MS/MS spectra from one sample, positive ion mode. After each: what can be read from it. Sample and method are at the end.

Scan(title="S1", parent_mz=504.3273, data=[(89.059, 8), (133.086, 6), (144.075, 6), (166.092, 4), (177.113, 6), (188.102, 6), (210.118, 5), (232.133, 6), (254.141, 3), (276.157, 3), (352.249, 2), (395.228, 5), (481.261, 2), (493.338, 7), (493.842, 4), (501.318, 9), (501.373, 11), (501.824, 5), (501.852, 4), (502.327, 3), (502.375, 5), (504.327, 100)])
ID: Low-mass fragments fit 133.086 C6H13O3+, 89.059 C4H9O2+. Often a marker: 133.086 (polyethylene glycol unit), 89.059 (polyethylene glycol unit); isomers are possible. Observed at 6.9 min.

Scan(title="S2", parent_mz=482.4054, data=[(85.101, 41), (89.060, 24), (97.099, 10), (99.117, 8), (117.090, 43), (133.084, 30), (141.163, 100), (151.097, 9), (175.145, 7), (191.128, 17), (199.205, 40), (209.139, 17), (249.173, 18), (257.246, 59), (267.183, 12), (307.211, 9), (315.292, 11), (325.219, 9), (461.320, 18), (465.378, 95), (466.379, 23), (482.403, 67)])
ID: Ion C25H56NO7+, likely [M+NH4]+ of C25H52O7; structure open. Observed at 6.7 min.
Possible structures for C25H52O7 [M+NH4]+ (probability): CCCCCCCCCCOCC(C)OCC(C)OCC(C)OCCOCCOCCO (in silico) (22%); something else (78%)
Peak formulas, by exact mass: 85.101: C6H13+; 99.117: C7H15+; 117.090: C6H13O2+; 141.163: C10H21+; 151.097: C6H15O4+; 191.128: C9H19O4+; 199.205: C13H27O+; 209.139: C9H21O5+; 257.246: C16H33O2+; 465.378: C25H53O7+ (NH3 lost); 482.403: precursor

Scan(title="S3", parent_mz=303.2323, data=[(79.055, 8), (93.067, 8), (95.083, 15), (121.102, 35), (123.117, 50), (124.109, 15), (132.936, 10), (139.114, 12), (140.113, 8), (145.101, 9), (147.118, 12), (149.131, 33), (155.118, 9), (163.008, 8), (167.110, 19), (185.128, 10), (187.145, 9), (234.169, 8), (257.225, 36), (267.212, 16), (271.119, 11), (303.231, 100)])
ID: The ion is C20H31O2+. Observed at 6.8 min.

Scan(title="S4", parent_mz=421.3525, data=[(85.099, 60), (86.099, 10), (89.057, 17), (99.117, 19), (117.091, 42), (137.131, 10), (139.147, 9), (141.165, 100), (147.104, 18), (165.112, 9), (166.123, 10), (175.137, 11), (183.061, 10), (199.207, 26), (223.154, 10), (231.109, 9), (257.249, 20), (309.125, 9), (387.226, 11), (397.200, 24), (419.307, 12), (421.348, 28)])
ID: Ion formula probably C23H49O6+. A better scan would help confirm this. Observed at 6.7 min.

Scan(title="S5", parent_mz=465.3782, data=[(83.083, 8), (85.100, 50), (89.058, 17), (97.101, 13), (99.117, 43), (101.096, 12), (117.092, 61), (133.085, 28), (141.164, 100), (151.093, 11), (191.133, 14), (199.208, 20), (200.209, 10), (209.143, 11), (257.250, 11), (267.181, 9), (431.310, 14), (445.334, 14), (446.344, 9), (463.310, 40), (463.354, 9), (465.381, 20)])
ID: Ion C25H53O7+, likely [M+H]+ of C25H52O7; structure open. A better scan would help confirm this. Observed at 6.7 min.
Possible structures for C25H52O7 [M+H]+ (probability): CCCCCCCCCCCCCOCCOCCOCCOCCOCCOCCO (31%); CCCCCCC(CCCCC)COCCOCCOCCOCCOCCOCCO (3%); CCCCCCCC(CCCCC)OCCOCCOCCOCCOCCOCCO (3%); something else (63%)
Peak formulas, by exact mass: 97.101: C7H13+; 99.117: C7H15+; 101.096: C6H13O+; 117.092: C6H13O2+; 141.164: C10H21+; 267.181: C12H27O6+; 465.381: precursor

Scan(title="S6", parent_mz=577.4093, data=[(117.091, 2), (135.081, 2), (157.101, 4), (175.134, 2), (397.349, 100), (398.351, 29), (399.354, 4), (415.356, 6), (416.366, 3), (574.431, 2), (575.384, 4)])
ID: Ion formula probably C34H57O7+. A better scan would help confirm this. Observed at 6.8 min.

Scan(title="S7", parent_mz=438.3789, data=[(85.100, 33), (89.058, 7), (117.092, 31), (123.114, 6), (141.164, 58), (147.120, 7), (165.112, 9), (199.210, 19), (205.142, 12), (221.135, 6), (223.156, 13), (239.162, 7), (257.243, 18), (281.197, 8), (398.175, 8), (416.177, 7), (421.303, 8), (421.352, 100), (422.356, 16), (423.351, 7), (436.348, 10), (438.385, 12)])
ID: Ion formula probably C23H52NO6+. Another ion of the same compound would help confirm this. Observed at 6.7 min.
Peak formulas, by exact mass: 117.092: C6H13O2+; 141.164: C10H21+; 165.112: C7H17O4+; 421.352: C23H49O6+ (NH3 lost)

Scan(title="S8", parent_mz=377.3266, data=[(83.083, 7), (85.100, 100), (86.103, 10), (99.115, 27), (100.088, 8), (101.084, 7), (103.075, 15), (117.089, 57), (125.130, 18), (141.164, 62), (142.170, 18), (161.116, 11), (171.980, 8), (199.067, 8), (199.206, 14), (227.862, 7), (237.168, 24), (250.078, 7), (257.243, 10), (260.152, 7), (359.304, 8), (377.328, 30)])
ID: Ion formula probably C21H45O5+. A better scan would help confirm this. Observed at 6.8 min.

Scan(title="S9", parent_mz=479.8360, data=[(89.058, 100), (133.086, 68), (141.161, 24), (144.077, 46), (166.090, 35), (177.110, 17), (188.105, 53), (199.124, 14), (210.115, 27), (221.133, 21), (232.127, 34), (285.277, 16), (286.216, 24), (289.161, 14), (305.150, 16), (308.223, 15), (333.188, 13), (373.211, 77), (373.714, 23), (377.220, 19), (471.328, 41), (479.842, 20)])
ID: Low-mass fragments fit 144.077 C5H10N3O2+, 133.086 C6H13O3+. Often a marker: 133.086 (polyethylene glycol unit); isomers are possible. Observed at 6.9 min.

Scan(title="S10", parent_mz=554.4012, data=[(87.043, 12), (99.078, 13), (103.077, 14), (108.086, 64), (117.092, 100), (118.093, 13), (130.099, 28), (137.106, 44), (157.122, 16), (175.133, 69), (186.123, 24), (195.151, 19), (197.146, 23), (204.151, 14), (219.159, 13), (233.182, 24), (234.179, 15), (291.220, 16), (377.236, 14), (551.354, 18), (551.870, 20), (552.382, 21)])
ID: Low-mass fragments fit 157.122 C9H17O2+, 117.092 C6H13O2+, 87.043 C4H7O2+. Observed at 6.8 min.

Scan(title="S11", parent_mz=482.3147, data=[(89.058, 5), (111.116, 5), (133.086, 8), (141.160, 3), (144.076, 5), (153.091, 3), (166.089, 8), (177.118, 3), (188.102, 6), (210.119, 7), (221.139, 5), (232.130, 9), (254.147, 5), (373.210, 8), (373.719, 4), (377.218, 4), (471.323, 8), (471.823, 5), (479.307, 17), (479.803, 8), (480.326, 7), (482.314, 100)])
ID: Low-mass fragments fit 133.086 C6H13O3+, 111.116 C8H15+. Often a marker: 133.086 (polyethylene glycol unit); isomers are possible. Observed at 6.9 min.

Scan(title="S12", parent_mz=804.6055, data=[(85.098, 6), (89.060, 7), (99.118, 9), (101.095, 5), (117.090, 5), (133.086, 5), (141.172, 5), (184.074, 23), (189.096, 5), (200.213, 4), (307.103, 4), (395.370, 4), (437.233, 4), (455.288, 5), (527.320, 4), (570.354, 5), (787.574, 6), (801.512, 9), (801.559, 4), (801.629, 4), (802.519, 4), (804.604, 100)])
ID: Low-mass fragments fit 133.086 C6H13O3+, 89.060 C4H9O2+. Often a marker: 133.086 (polyethylene glycol unit), 89.060 (polyethylene glycol unit); isomers are possible. Observed at 6.9 min.

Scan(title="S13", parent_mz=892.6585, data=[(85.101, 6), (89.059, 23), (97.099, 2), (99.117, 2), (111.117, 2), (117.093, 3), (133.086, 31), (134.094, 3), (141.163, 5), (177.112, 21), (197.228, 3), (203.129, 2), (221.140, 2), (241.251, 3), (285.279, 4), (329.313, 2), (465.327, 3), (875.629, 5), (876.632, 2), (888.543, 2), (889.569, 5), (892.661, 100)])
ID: [M+NH4]+ of C44H90O16; a weak lead is CCCCCCCCCCCCCCOCCOCCOCCOCCOCCOCCOCCOCCOCCOCCOCCOCCOCCOCCOCCO or something close to it. Observed at 6.9 min.
Possible structures for C44H90O16 [M+NH4]+ (probability): CCCCCCCCCCCCCCOCCOCCOCCOCCOCCOCCOCCOCCOCCOCCOCCOCCOCCOCCOCCO (32%); something else (68%)
Peak formulas, by exact mass: 85.101: C6H13+; 99.117: C7H15+; 111.117: C8H15+; 133.086: C6H13O3+; 141.163: C10H21+; 177.112: C8H17O4+; 285.279: C18H37O2+; 875.629: C44H91O16+ (NH3 lost); 892.661: precursor

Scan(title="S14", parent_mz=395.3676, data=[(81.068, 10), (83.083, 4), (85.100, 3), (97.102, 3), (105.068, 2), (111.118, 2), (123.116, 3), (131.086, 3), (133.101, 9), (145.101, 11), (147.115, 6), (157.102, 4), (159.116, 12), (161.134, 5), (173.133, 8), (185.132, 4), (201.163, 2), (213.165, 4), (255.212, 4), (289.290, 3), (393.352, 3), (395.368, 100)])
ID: Ion formula probably C29H47+. Observed at 6.8 min.
Possible structures (probability): Ikshusterol, CCC(CCC(C)C1CCC2C3C(O)C=C4CC(O)CCC4(C)C3CCC12C)C(C)C as [M+H-2H2O]+ (19%); Stigmast-4-ene-3,6-diol, CCC(CCC(C)C1CCC2C3CC(O)C4=CC(O)CCC4(C)C3CCC12C)C(C)C as [M+H-2H2O]+ (4%); CCC(CCC(C)C1CCC2C3C=CC4=CC=CCC4(C)C3CCC12C)C(C)C as [M+H]+ (4%); something else (73%)
Peak formulas, by exact mass: 123.116: C9H15+; 131.086: C10H11+; 133.101: C10H13+; 145.101: C11H13+; 157.102: C12H13+; 159.116: C12H15+; 173.133: C13H17+; 185.132: C14H17+; 201.163: C15H21+; 255.212: C19H27+; 395.368: precursor

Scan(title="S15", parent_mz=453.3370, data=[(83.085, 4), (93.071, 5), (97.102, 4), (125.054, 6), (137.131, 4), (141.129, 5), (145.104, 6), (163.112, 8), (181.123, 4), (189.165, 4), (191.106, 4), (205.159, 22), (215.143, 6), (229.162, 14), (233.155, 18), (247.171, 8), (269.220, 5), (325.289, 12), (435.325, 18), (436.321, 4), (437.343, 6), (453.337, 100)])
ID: The ion is C30H45O3+. Observed at 6.9 min.

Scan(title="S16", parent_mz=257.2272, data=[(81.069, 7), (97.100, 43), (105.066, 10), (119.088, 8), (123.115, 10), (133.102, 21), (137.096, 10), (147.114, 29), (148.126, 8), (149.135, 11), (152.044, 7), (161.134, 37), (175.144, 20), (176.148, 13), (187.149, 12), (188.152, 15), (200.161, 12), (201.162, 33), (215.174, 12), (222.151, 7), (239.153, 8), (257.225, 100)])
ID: The ion is C19H29+. A better scan would help confirm this. Observed at 6.8 min.

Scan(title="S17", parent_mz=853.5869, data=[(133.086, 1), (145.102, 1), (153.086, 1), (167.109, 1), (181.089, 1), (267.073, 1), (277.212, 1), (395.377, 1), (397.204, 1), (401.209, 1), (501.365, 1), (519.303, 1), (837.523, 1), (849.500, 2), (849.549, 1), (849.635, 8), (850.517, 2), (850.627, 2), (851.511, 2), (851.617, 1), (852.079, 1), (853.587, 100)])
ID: Ion formula probably C42H86NaO15+. Another ion of the same compound would help confirm this. Observed at 6.9 min.

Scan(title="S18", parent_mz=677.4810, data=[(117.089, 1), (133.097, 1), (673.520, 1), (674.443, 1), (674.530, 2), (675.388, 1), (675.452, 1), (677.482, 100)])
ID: The ion is C34H70NaO11+. Another ion of the same compound would help confirm this. Observed at 6.9 min.

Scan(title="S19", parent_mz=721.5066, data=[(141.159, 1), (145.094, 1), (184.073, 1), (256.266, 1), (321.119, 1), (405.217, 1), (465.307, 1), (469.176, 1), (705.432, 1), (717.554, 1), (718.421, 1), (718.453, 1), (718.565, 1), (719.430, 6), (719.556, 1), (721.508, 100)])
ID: Ion formula probably C36H74NaO12+. Another ion of the same compound would help confirm this. Observed at 6.9 min.

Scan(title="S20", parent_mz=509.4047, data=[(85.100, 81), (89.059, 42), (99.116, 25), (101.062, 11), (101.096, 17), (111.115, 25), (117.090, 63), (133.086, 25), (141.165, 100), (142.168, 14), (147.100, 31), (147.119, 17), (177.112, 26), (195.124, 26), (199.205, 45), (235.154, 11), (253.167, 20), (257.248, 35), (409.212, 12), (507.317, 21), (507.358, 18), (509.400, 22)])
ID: Ion C27H57O8+, likely [M+H]+ of C27H56O8; structure open. A better scan would help confirm this. Observed at 6.7 min.
Peak formulas, by exact mass: 99.116: C7H15+; 101.096: C6H13O+; 117.090: C6H13O2+; 141.165: C10H21+; 195.124: C8H19O5+; 199.205: C13H27O+; 235.154: C11H23O5+; 257.248: C16H33O2+; 509.400: precursor

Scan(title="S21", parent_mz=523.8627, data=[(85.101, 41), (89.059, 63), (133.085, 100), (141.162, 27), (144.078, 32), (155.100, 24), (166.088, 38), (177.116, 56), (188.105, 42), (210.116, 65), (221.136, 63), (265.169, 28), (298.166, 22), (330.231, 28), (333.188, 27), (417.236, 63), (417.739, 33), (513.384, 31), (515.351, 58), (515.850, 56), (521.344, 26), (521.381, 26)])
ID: Low-mass fragments fit 89.059 C4H9O2+, 85.101 C6H13+. Often a marker: 89.059 (polyethylene glycol unit); isomers are possible. Observed at 6.9 min.

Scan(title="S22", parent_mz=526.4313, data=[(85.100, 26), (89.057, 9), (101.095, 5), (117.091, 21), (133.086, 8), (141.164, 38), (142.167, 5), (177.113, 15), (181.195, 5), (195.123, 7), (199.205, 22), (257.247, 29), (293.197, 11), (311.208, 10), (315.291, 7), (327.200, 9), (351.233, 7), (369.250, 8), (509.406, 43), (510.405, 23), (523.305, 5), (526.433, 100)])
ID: Ion C27H60NO8+, likely [M+NH4]+ of C27H56O8; structure open. Observed at 6.7 min.
Possible structures for C27H56O8 [M+NH4]+ (probability): CCCCCCCCCCOCC(C)OCC(C)OCC(C)OCCOCCOCCOCCO (in silico) (21%); something else (79%)
Peak formulas, by exact mass: 117.091: C6H13O2+; 141.164: C10H21+; 181.195: C13H25+; 195.123: C8H19O5+; 199.205: C13H27O+; 257.247: C16H33O2+; 327.200: C14H31O8+; 369.250: C17H37O8+; 509.406: C27H57O8+ (NH3 lost); 526.433: precursor
